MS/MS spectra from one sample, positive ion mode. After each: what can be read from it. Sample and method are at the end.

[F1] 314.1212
102.965 / 3, 282.095 / 38 C11H17NNaO6+ (CH4O lost), 296.111 / 11 C12H19NNaO6+ (H2O lost), 314.121 / 100 C12H21NNaO7+ precursor
ID: Ion formula probably C12H21NNaO7+. Another ion of the same compound would help confirm this. RT 5.9 min.

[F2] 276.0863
79.054 / 3 C6H7+ (C8H7NO5 lost), 103.054 / 27 C8H7+ (C6H7NO5 lost), 107.049 / 15 C7H7O+ (C7H7NO4 lost), 128.034 / 36 C5H6NO3+ (C9H8O2 lost), 131.049 / 29 C9H7O+ (C5H7NO4 lost), 149.060 / 3 C9H9O2+ (C5H5NO3 lost), 276.087 / 100 C14H14NO5+ precursor
ID: Ion formula probably C14H14NO5+. RT 5.9 min.
Candidates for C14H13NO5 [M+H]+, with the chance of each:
  O=C(O)C(Cc1ccccc1)n1cc(O)c(=O)c(O)c1 (in silico): 0.13
  none of these: 0.87

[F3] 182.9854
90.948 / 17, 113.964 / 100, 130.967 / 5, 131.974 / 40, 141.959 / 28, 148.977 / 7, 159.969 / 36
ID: Likely inorganic or metal-containing ion. RT 5.9 min.

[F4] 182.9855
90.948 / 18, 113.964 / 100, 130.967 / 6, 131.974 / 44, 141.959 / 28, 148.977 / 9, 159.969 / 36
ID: Likely inorganic or metal-containing ion. RT 6.0 min.

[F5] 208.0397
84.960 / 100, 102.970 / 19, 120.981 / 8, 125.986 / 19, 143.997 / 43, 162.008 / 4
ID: Likely calcium adduct ion: CaC7H10N3O2+. RT 6.0 min.

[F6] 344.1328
78.071 / 3, 157.047 / 3 C5H10NaO4+ (C8H13NO4 lost), 215.110 / 3, 219.068 / 5, 231.048 / 24 C7H12NaO7+ (C6H11NO lost), 254.912 / 4, 312.105 / 14 C12H19NNaO7+ (CH4O lost), 326.121 / 26 C13H21NNaO7+ (H2O lost), 326.289 / 4, 344.131 / 100 C13H23NNaO8+ precursor
ID: Ion formula probably C13H23NNaO8+. RT 6.0 min.

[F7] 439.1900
81.034 / 59 C5H5O+, 97.029 / 13 C5H5O2+, 103.039 / 5 C4H7O3+, 109.029 / 4 C6H5O2+, 112.112 / 13 C7H14N+, 127.039 / 13 C6H7O3+, 158.118 / 10 C8H16NO2+, 196.097 / 59 C10H14NO3+, 224.092 / 4 C11H14NO4+, 229.071 / 31 C10H13O6+, 242.103 / 100 C11H16NO5+ (C6H15NO6 lost), 247.081 / 14 C10H15O7+ (C7H16N2O4 lost), 386.144 / 11 C17H24NO9+ (2 H2O + NH3 lost), 404.156 / 17 C17H26NO10+ (H2O + NH3 lost)
ID: Likely formula C17H27NO11 ([M+NH4]+, ion C17H31N2O11+). RT 6.0 min.

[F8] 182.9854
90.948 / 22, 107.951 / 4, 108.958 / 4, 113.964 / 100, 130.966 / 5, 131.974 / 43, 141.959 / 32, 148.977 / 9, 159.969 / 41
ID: Likely inorganic or metal-containing ion. RT 6.1 min.

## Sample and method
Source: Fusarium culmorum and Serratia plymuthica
Mass spectrometer: Q-Exactive
Preparation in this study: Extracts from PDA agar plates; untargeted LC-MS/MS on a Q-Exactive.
Treatment: co-culture interaction zone
Medium: PDA agar
Title: Fusarium - Serratia Interaction
Keywords: Fusarium, Serratia, Microbial Interaction, Non-targted Metabolomics
